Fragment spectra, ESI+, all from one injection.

{"Id": "F1", "PrecursorMz": 311.0820, "mz_array": [92.049, 108.045, 127.051, 141.054, 154.062, 155.070, 156.012, 156.077, 157.080, 173.059, 218.023, 230.082, 245.105, 311.082], "intensity_array": [9, 38, 4, 5, 13, 7, 35, 100, 6, 8, 8, 5, 10, 18], "annotation": ["C6H6N+ from *c1ccc(N)cc1", "C6H6NO+", "C5H7N2O2+", "C7H9O3+", "C6H8N3O2+ from *Nc1cc(OC)nc(OC)n1", "C8H11O3+", "C6H6NO2S+ from *S(=O)(=O)c1ccc(N)cc1", "C6H10N3O2+ from *Nc1cc(OC)nc(OC)n1", "", "", "C6H8N3O4S+ from *S(=O)(=O)Nc1cc(OC)nc(OC)n1", "", "C12H13N4O2+", "C12H15N4O4S+ (precursor)"]}
ID: [M+H]+ of C12H14N4O4S, probably Sulfadimethoxine, COc1cc(NS(=O)(=O)c2ccc(N)cc2)nc(OC)n1. Likely class: Benzene and substituted derivatives. RT 3.8 min.
Possible structures for C12H14N4O4S [M+H]+ (probability): Sulfadimethoxine, COc1cc(NS(=O)(=O)c2ccc(N)cc2)nc(OC)n1 79%; sulphamoprine, COc1cc(OC)nc(NS(=O)(=O)c2ccc(N)cc2)n1 9%; Sulfadoxine, COc1ncnc(NS(=O)(=O)c2ccc(N)cc2)c1OC 5%; not listed 7%

{"Id": "F2", "PrecursorMz": 503.2513, "mz_array": [72.082, 114.103, 115.086, 120.082, 137.061, 152.073, 203.072, 219.067, 285.114, 286.117, 289.163, 290.141, 291.141, 295.102, 307.179, 309.128, 326.137, 327.124, 328.127, 332.164, 397.214, 398.198, 399.200, 400.211, 415.221, 416.221, 423.195, 426.195, 427.192, 440.218, 441.224, 443.214, 444.204, 468.215, 469.215, 503.251], "intensity_array": [4, 10, 4, 3, 9, 3, 2, 5, 20, 3, 3, 8, 3, 3, 2, 3, 2, 33, 6, 5, 5, 30, 7, 3, 4, 2, 3, 13, 4, 19, 8, 3, 3, 13, 4, 100], "annotation": ["", "C5H12N3+", "", "", "C8H9O2+", "", "C12H11O3+", "", "C17H17O4+", "", "", "C16H20NO4+", "", "", "", "C23H17O+", "", "C19H19O5+", "", "C22H22NO2+", "C23H29N2O4+", "C23H28NO5+", "", "", "C18H31N4O7+", "", "C24H27N2O5+", "C24H28NO6+", "", "C24H30N3O5+", "", "", "C24H30NO7+", "C25H30N3O6+", "", "C25H35N4O7+ (precursor)"]}
ID: Ion formula probably C25H35N4O7+. A better scan would help confirm this. RT 3.3 min.

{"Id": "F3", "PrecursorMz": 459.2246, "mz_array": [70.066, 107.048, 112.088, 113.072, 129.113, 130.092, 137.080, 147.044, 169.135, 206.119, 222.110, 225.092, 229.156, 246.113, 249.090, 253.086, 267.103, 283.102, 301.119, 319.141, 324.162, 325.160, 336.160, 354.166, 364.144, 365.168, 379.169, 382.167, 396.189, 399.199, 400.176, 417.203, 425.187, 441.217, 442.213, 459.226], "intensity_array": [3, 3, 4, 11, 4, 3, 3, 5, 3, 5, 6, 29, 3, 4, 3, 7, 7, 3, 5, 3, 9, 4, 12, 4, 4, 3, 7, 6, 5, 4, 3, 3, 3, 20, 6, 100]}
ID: Ranked ion formulas (unconfirmed): C23H31N4O6+ 0.63. The first would be C23H30N4O6 as [M+H]+. Assuming C23H31N4O6+: assigned ions: 441.217 C23H29N4O5+, 417.203 C22H29N2O6+, 400.176 C22H26NO6+, 382.167 C22H24NO5+, 354.166 C16H24N3O6+, 336.160 C21H22NO3+, 324.162 C20H22NO3+, 319.141 C15H19N4O4+, 301.119 C16H17N2O4+, 267.103 C17H15O3+, 253.086 C16H13O3+, 246.113 C14H16NO3+, 229.156 C11H21N2O3+, 225.092 C15H13O2+, 222.110 C7H16N3O5+, 206.119 C12H16NO2+, 113.072 C5H9N2O+, 70.066 C4H8N+. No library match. RT 2.9 min.

{"Id": "F4", "PrecursorMz": 319.1671, "mz_array": [132.078, 134.060, 135.067, 136.074, 138.090, 148.076, 149.079, 166.087, 167.091, 176.072, 177.076, 194.083, 195.086, 231.150, 259.142], "intensity_array": [6, 25, 9, 5, 5, 100, 15, 60, 10, 13, 7, 56, 5, 6, 7], "annotation": ["", "C8H8NO+", "", "", "", "C9H10NO+", "", "C9H12NO2+", "", "C10H10NO2+", "", "C10H12NO3+", "", "C14H19N2O+", ""]}
ID: Ion C17H23N2O4+, likely [M+H]+ of C17H22N2O4; structure open. RT 3.8 min.

{"Id": "F5", "PrecursorMz": 589.3015, "mz_array": [299.138, 301.155, 333.179, 343.169, 344.171, 346.191, 348.206, 392.200, 393.198, 405.205, 406.217, 407.218, 413.236, 420.228, 421.238, 422.237, 437.173, 447.219, 464.218, 465.225, 466.232, 467.236, 493.193, 511.204, 529.215, 558.021, 589.303], "intensity_array": [12, 6, 8, 12, 4, 7, 22, 17, 6, 9, 18, 6, 15, 5, 16, 9, 5, 11, 100, 92, 50, 13, 14, 9, 8, 5, 33], "annotation": ["C14H21NO6+•", "C17H21N2O3+", "C13H25N4O6+", "", "", "C22H24N3O+", "C19H28N2O4+•", "", "C27H25N2O+", "", "", "", "", "C25H30N3O3+", "", "", "C24H25N2O6+", "C28H31O5+", "C26H30N3O5+", "", "", "", "", "", "", "", "C33H41N4O6+ (precursor)"]}
ID: Ion C33H41N4O6+, likely [M+H]+ of C33H40N4O6; structure open. Likely class: Tetrapyrroles and derivatives. RT 4.7 min.
Possible structures for C33H40N4O6 [M+H]+ (probability): CC=C1C(=CC2=NC(=Cc3[nH]c(CC4NC(=O)C(CC)=C4C)c(C)c3CCC(=O)O)C(CCC(=O)O)=C2C)NC(=O)C1C (in silico) 13%; not listed 87%

{"Id": "F6", "PrecursorMz": 442.2709, "mz_array": [72.081, 107.050, 114.103, 149.060, 205.135, 206.118, 207.122, 220.135, 223.144, 225.093, 226.096, 253.089, 260.129, 267.101, 276.208, 277.193, 294.219, 302.149, 337.194, 338.176, 365.187, 366.171, 367.174, 380.199, 384.181, 408.191, 409.193, 425.244, 442.272], "intensity_array": [4, 13, 10, 5, 17, 100, 14, 7, 3, 14, 3, 5, 8, 4, 9, 17, 9, 4, 3, 18, 4, 21, 5, 9, 4, 11, 3, 7, 23], "annotation": ["C4H10N+", "C7H7O+", "C5H12N3+", "C9H9O2+", "C12H17N2O+", "C12H16NO2+", "", "C13H18NO2+", "", "C15H13O2+", "", "", "C15H18NO3+", "", "C16H26N3O+", "C16H25N2O2+", "C16H28N3O2+", "", "", "C21H24NO3+", "C22H25N2O3+", "", "", "C22H26N3O3+", "", "", "", "C25H33N2O4+", "C25H36N3O4+ (precursor)"]}
ID: Ion C25H36N3O4+, likely [M+H]+ of C25H35N3O4; structure open. Likely class: Phenols. RT 3.1 min.
Possible structures for C25H35N3O4 [M+H]+ (probability): NCCCCN(CCCNC(=O)CCc1ccc(O)cc1)C(=O)CCc1ccc(O)cc1 (in silico) 11%; O=C(CCc1ccc(O)cc1)NCCCCNCCCNC(=O)CCc1ccc(O)cc1 (in silico) 5%; not listed 84%

{"Id": "F7", "PrecursorMz": 350.2085, "mz_array": [103.053, 120.081, 121.085, 146.060, 188.069, 191.119], "intensity_array": [6, 100, 12, 5, 7, 11], "annotation": ["", "C8H10N+", "", "C9H8NO+", "", "C11H15N2O+"]}
ID: [M+H]+ of C18H27N3O4; a weak lead is Ala-Phe-Leu, CC(C)CC(NC(=O)C(Cc1ccccc1)NC(=O)C(C)N)C(=O)O or something close to it. RT 3.3 min.
Possible structures for C18H27N3O4 [M+H]+ (probability): Ala-Phe-Leu, CC(C)CC(NC(=O)C(Cc1ccccc1)NC(=O)C(C)N)C(=O)O 6%; Ala-Phe-Ile, CCC(C)C(NC(=O)C(Cc1ccccc1)NC(=O)C(C)N)C(=O)O 4%; not listed 90%

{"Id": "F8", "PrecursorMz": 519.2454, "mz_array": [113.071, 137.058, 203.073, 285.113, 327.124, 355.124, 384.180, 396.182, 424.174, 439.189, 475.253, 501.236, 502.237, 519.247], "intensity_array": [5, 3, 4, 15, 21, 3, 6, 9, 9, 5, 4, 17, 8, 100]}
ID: Mass differences fit H2O to 501.236. Low-mass fragments fit 113.071 C5H9N2O+. Formula: undetermined. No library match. RT 3.1 min.

{"Id": "F9", "PrecursorMz": 493.2816, "mz_array": [70.067, 84.079, 86.098, 98.097, 110.072, 119.049, 120.055, 129.102, 129.139, 136.076, 155.120, 169.134, 212.176, 214.191, 219.086, 229.204, 247.075, 251.071, 252.074, 253.089, 265.087, 266.092, 267.102, 348.157, 366.172, 393.221, 419.195, 420.198, 450.238, 451.239, 464.256, 465.264, 476.259, 493.284], "intensity_array": [3, 3, 5, 3, 3, 14, 7, 3, 6, 4, 22, 7, 4, 7, 3, 25, 4, 26, 8, 3, 79, 14, 4, 5, 3, 3, 7, 3, 6, 4, 15, 4, 6, 100], "annotation": ["", "", "", "", "C5H8N3+", "C8H7O+", "C6H6N3+", "", "C7H17N2+", "C8H10NO+", "", "C9H17N2O+", "C11H22N3O+", "", "", "", "", "C16H11O3+", "", "", "C17H13O3+", "", "C17H15O3+", "", "C22H24NO4+", "", "", "", "", "", "C27H34N3O4+", "", "C28H34N3O4+", "C28H37N4O4+ (precursor)"]}
ID: [M+H]+ of C28H36N4O4; a weak lead is O=C1C2c3cc(ccc3OC2c2ccc(O)cc2)C2CC(O)=NCCCN1CCCCNCCCN2 or something close to it. RT 3.0 min.
Possible structures for C28H36N4O4 [M+H]+ (probability): O=C1C2c3cc(ccc3OC2c2ccc(O)cc2)C2CC(O)=NCCCN1CCCCNCCCN2 35%; O=C1CC2NCCCNCCCCN(CCCN1)C(=O)C=Cc1ccc(O)c(c1)Oc1ccc2cc1 12%; O=C1CC2NCCCNCCCCN(CCCN1)C(=O)C1c3c(cccc32)OC1c1ccc(O)cc1 11%; O=C1CC2NCCCCNCCCN(CCCN1)C(=O)C1c3cc2ccc3OC1c1ccc(O)cc1 6%; not listed 36%

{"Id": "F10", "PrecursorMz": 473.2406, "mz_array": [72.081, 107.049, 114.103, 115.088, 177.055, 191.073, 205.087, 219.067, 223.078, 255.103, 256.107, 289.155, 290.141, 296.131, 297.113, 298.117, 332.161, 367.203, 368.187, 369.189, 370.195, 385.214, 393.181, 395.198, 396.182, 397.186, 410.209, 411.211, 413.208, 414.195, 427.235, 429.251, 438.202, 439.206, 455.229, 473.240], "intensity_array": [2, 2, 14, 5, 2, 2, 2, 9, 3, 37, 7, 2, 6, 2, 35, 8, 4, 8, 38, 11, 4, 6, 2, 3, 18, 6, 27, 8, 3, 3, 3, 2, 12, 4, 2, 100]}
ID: Ranked ion formulas (unconfirmed): C24H33N4O6+ 0.77. The first would be C24H32N4O6 as [M+H]+. Assuming C24H33N4O6+: fragments: 455.229 C24H31N4O5+, 438.202 C24H28N3O5+, 429.251 C23H33N4O4+, 427.235 C23H31N4O4+, 413.208 C23H29N2O5+, 410.209 C23H28N3O4+, 396.182 C23H26NO5+, 395.198 C23H27N2O4+, 393.181 C23H25N2O4+, 385.214 C22H29N2O4+, 368.187 C22H26NO4+, 367.203 C22H27N2O3+, 332.161 C17H22N3O4+, 297.113 C18H17O4+, 296.131 C18H18NO3+, 290.141 C16H20NO4+, 289.155 C16H21N2O3+, 255.103 C16H15O3+, 205.087 C12H13O3+, 177.055 C10H9O3+, 115.088 C5H11N2O+, 114.103 C5H12N3+, 107.049 C7H7O+, 72.081 C4H10N+. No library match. RT 3.2 min.

{"Id": "F11", "PrecursorMz": 323.1611, "mz_array": [96.081, 124.076, 136.077, 137.061, 137.079, 164.071, 165.074, 182.081], "intensity_array": [8, 44, 71, 5, 9, 100, 12, 26], "annotation": ["C6H10N+", "C7H10NO+", "C8H10NO+", "C8H9O2+", "", "C9H10NO2+", "", ""]}
ID: Ion formula probably C16H23N2O5+. RT 3.1 min.

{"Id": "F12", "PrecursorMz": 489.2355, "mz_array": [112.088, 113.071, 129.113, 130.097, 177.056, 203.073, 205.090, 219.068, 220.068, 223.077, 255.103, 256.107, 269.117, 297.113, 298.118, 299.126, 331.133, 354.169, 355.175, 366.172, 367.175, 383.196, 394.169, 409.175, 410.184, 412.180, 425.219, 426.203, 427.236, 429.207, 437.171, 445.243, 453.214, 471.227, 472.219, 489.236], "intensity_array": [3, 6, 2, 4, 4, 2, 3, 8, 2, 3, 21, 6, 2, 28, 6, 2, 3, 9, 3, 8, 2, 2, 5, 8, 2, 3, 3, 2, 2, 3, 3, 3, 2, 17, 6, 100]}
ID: Mass differences fit H2O to 471.227, CH2O2 + H2O to 425.219. Low-mass fragments fit 129.113 C5H13N4+, 113.071 C5H9N2O+. Ranked ion formulas (unconfirmed): C24H33N4O7+ 0.26. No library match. RT 3.1 min.

{"Id": "F13", "PrecursorMz": 443.2301, "mz_array": [72.082, 107.049, 114.103, 115.088, 147.045, 149.062, 189.056, 205.134, 206.119, 207.121, 220.136, 225.092, 226.096, 253.088, 260.130, 267.103, 276.207, 277.193, 294.219, 302.152, 337.192, 338.177, 339.179, 355.204, 365.187, 366.172, 367.173, 380.199, 381.201, 383.197, 384.182, 408.192, 409.198, 425.242, 426.206, 443.230], "intensity_array": [4, 12, 20, 3, 6, 3, 6, 10, 62, 8, 4, 33, 5, 10, 13, 11, 5, 11, 6, 6, 9, 37, 11, 4, 8, 44, 10, 17, 5, 4, 6, 24, 5, 5, 3, 100], "annotation": ["C4H10N+", "C7H7O+", "C5H12N3+", "C5H11N2O+", "C9H7O2+", "", "C11H9O3+", "C12H17N2O+", "C12H16NO2+", "", "", "C15H13O2+", "", "C16H13O3+", "C15H18NO3+", "C17H15O3+", "C16H26N3O+", "C16H25N2O2+", "", "C16H20N3O3+", "C21H25N2O2+", "C21H24NO3+", "", "C21H27N2O3+", "C22H25N2O3+", "C22H24NO4+", "", "C22H26N3O3+", "", "C22H27N2O4+", "C22H26NO5+", "C23H26N3O4+", "", "", "C23H28N3O5+", "C23H31N4O5+ (precursor)"]}
ID: Ion formula probably C23H31N4O5+. RT 3.1 min.

{"Id": "F14", "PrecursorMz": 345.0616, "mz_array": [137.025, 256.038, 257.042, 273.039, 301.033, 302.043, 329.034, 330.037, 331.038, 345.063], "intensity_array": [4, 6, 4, 6, 5, 6, 6, 100, 14, 61], "annotation": ["", "", "", "", "", "", "", "C16H10O8+•", "", "C17H13O8+ (precursor)"]}
ID: Ion C17H13O8+, likely [M+H]+ of C17H12O8; structure open. Likely class: Flavonoids. A better scan would help confirm this. RT 4.7 min.
Possible structures for C17H12O8 [M+H]+ (probability): 5,3',4'-Trihydroxy-3-methoxy-6,7-methylenedioxyflavone, COc1c(-c2ccc(O)c(O)c2)oc2cc3c(c(O)c2c1=O)OCO3 43%; Wharangin, COc1c(-c2ccc(O)c(O)c2)oc2c3c(cc(O)c2c1=O)OCO3 5%; not listed 52%

{"Id": "F15", "PrecursorMz": 429.2614, "mz_array": [119.086, 133.102, 145.104, 157.103, 159.116, 185.133, 193.123, 197.134, 199.146, 211.150, 213.170, 215.137, 225.157, 227.142, 241.161, 245.154, 247.171, 253.159, 259.174, 281.188, 317.227, 335.239, 336.242, 337.248, 353.250, 354.253, 371.259, 372.264, 399.246, 408.241, 408.738, 409.204, 410.208, 415.219, 427.218, 429.262], "intensity_array": [1, 2, 2, 1, 1, 3, 2, 2, 2, 2, 1, 1, 1, 2, 1, 2, 1, 2, 2, 2, 4, 10, 4, 2, 22, 8, 6, 4, 1, 1, 1, 5, 2, 2, 19, 100], "annotation": ["C9H11+", "C10H13+", "", "", "", "C14H17+", "C12H17O2+", "C15H17+", "", "C16H19+", "", "", "", "C14H20NaO+", "C17H21O+", "C16H21O2+", "C16H23O2+", "C16H22NaO+", "", "C18H26NaO+", "", "C24H31O+", "", "", "C24H33O2+", "", "", "C22H37NaO3+•", "", "", "", "", "", "", "", "C24H38NaO5+ (precursor)"]}
ID: Tentatively 7-Ketodeoxycholic acid, CC(CCC(=O)O)C1CCC2C3C(=O)CC4CC(O)CCC4(C)C3CC(O)C12C (C24H38O5, [M+Na]+). Likely class: Steroids and steroid derivatives. RT 4.9 min.
Possible structures for C24H38O5 [M+Na]+ (probability): 7-Ketodeoxycholic acid, CC(CCC(=O)O)C1CCC2C3C(=O)CC4CC(O)CCC4(C)C3CC(O)C12C 55%; CC(CCC(=O)O)C1CCC2C3C(=O)C(O)C4CC(O)CCC4(C)C3CCC12C 7%; CC(CCC(=O)O)C1CCC2C3C(=O)CC4CC(O)CCC4(C)C3C(O)CC12C 6%; not listed 32%

{"Id": "F16", "PrecursorMz": 254.1621, "mz_array": [98.061, 125.072, 137.046, 167.119, 195.114, 196.118, 254.163], "intensity_array": [13, 17, 7, 18, 100, 8, 7], "annotation": ["C5H8NO+", "C6H9N2O+", "C5H5N4O+", "C9H15N2O+", "C10H15N2O2+", "", "C11H20N5O2+ (precursor)"]}
ID: [M+H]+ of C11H19N5O2; a weak lead is Verpacamide A, NC(N)=NCCCC1NC(=O)C2CCCN2C1=O or something close to it. Likely class: Carboxylic acids and derivatives. RT 0.4 min.
Possible structures for C11H19N5O2 [M+H]+ (probability): Verpacamide A, NC(N)=NCCCC1NC(=O)C2CCCN2C1=O 67%; not listed 33%

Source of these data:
Sample origin: Homo sapiens
Instrument: impact
Study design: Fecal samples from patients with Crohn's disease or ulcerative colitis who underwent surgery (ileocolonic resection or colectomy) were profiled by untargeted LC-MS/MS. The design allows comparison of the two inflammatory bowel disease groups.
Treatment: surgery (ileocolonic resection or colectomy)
Material: feces
Clinical group: Crohn's disease
Project: SEED Grants - IBD Fecal
